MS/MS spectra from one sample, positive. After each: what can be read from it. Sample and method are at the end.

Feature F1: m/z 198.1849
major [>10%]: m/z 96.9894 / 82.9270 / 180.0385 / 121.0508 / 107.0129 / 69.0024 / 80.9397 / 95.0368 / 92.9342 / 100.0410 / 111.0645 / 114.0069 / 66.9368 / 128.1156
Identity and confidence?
Ion formula probably C12H24NO+. Some main peaks are unassigned, so the spectrum may be mixed. The spectrum may be mixed. Retention time: 1308 s. CE 35.

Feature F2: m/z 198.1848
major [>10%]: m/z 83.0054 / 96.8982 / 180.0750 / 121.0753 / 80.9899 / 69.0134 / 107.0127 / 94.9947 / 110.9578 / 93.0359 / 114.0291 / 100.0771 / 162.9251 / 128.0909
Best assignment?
Ion formula probably C12H24NO+. Some main peaks are unassigned, so the spectrum may be mixed. Retention time: 1287 s. CE 35.

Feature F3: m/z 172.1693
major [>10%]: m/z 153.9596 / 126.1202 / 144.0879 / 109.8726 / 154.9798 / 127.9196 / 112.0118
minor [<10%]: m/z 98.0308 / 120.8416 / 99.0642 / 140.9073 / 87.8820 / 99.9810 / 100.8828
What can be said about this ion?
Ion formula probably C10H22NO+. Some main peaks are unassigned, so the spectrum may be mixed. Retention time: 1262 s. CE 35.

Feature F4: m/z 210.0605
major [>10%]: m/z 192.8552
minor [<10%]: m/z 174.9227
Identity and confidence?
Ion formula C6H12NO7+; adduct and structure open. A better scan would help confirm this. Some main peaks are unassigned, so the spectrum may be mixed. The spectrum may be mixed. Retention time: 1261 s. CE 35.

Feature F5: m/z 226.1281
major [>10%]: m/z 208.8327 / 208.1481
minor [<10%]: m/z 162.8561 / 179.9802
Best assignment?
Ion formula probably C8H20NO6+. A better scan would help confirm this. Some main peaks are unassigned, so the spectrum may be mixed. The spectrum may be mixed. Retention time: 1328 s. CE 35.

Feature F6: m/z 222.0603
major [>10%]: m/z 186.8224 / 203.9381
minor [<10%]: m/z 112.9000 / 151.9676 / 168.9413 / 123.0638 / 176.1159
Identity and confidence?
Ion formula probably C7H12NO7+. A better scan would help confirm this. Some main peaks are unassigned, so the spectrum may be mixed. Retention time: 1259 s. CE 35.

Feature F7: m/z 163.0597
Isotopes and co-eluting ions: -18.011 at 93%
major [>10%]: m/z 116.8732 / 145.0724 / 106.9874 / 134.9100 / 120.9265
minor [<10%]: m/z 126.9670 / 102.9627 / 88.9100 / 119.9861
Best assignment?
Ion formula probably C6H11O5+. A better scan would help confirm this. Some main peaks are unassigned, so the spectrum may be mixed. Retention time: 1312 s. CE 35.

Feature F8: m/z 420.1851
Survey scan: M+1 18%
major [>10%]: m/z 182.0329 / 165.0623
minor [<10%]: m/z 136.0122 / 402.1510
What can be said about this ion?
Formula: undetermined. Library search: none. Retention time: 1259 s. CE 35.

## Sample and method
Listed for the study as a whole: Petroselinum crispum, blank sample
Mass spectrometer: LTQ-FT (Thermo Fisher Scientific)
Sample: tissue: shoot; treatment: greenhouse grown, 34S labeled; organism: Petroselinum crispum; cultivar: Paramount
Data set: LC-MS analysis of parsley
